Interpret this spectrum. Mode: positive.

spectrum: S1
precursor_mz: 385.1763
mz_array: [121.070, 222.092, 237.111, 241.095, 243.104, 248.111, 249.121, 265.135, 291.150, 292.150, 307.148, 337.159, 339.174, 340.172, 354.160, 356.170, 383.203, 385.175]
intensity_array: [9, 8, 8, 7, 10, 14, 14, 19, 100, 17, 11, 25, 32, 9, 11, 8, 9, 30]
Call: Best ion formula, uncertain: C21H25N2O5+. RT 3.0 min.

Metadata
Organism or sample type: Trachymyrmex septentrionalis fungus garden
Mass spectrometer: maXis
Method: C18 UHPLC, maXis Q-TOF ESI
Extract: DCM:MeOH 2:1
Material: fungus garden
Data set: 20180213 NSF FGA metadata MassIVE
